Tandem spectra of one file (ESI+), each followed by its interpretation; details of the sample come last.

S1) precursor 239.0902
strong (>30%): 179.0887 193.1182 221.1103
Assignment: Ion formula probably C12H15O5+. This scan alone may not settle the call. Some main peaks are unassigned, so the spectrum may be mixed. RT = 10.3 min

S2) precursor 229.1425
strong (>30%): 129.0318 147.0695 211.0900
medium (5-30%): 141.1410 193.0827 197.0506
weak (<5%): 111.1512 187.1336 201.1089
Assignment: Ion formula probably C12H21O4+. This scan alone may not settle the call. Some main peaks are unassigned, so the spectrum may be mixed. RT = 10.3 min

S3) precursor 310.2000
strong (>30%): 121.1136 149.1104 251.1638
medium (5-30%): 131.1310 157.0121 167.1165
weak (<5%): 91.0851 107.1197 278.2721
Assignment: C15H29NNaO4+; most likely C15H29NO4 as [M+Na]+. No structure assigned. Class: Fatty Acyls. Another ion of the same compound would help confirm this. Confidence 0.73. RT = 10.3 min

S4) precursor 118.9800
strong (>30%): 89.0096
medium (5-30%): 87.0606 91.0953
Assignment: Reads as inorganic or metal-containing ion. This scan alone may not settle the call. Confidence 0.78. RT = 10.3 min

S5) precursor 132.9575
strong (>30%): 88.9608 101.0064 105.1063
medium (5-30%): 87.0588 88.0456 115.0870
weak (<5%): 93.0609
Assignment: Reads as inorganic or metal-containing ion. This scan alone may not settle the call. Confidence 0.73. RT = 10.3 min

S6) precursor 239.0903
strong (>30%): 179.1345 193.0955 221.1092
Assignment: Ion formula probably C12H15O5+. This scan alone may not settle the call. Some main peaks are unassigned, so the spectrum may be mixed. RT = 10.3 min

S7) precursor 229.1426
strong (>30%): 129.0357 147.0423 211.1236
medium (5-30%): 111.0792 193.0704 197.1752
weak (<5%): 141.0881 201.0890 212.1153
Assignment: Ion formula probably C12H21O4+. This scan alone may not settle the call. Some main peaks are unassigned, so the spectrum may be mixed. RT = 10.4 min

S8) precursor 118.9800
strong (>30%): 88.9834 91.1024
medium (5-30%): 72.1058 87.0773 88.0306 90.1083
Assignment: Reads as inorganic or metal-containing ion. This scan alone may not settle the call. Confidence 0.78. RT = 10.4 min

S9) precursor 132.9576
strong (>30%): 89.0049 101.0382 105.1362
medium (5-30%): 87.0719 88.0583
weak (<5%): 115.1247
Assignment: Reads as inorganic or metal-containing ion. This scan alone may not settle the call. Confidence 0.67. RT = 10.4 min

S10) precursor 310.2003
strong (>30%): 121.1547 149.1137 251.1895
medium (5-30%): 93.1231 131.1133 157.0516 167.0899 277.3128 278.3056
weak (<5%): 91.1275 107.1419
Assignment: Ion formula C15H29NNaO4+; adduct and structure open. Another ion of the same compound would help confirm this. Some main peaks are unassigned, so the spectrum may be mixed. RT = 10.4 min

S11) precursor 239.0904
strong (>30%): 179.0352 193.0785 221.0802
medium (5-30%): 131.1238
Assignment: Mass differences fit H2O to 221.0802. Ion formula probably C12H15O5+. This scan alone may not settle the call. Confidence 0.69. RT = 10.4 min

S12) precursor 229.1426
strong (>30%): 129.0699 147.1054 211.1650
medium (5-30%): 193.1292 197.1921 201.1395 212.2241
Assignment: Ion formula probably C12H21O4+. This scan alone may not settle the call. Some main peaks are unassigned, so the spectrum may be mixed. RT = 10.4 min

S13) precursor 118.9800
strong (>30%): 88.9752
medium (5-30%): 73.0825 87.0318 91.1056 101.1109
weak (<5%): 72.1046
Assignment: Reads as inorganic or metal-containing ion. This scan alone may not settle the call. Confidence 0.78. RT = 10.4 min

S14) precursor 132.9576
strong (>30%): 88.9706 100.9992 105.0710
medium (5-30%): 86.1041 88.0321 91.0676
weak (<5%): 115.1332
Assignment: Reads as inorganic or metal-containing ion. This scan alone may not settle the call. Confidence 0.67. RT = 10.4 min

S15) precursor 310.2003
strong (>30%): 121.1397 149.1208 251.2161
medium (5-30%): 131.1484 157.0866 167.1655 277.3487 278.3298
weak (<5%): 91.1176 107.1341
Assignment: Ion formula probably C15H29NNaO4+. Another ion of the same compound would help confirm this. Some main peaks are unassigned, so the spectrum may be mixed. RT = 10.4 min

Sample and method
Species: Homo sapiens
Mass spectrometer: LTQ Orbitrap Velos (Thermo Scientific)
This injection: material: maternal plasma
Title: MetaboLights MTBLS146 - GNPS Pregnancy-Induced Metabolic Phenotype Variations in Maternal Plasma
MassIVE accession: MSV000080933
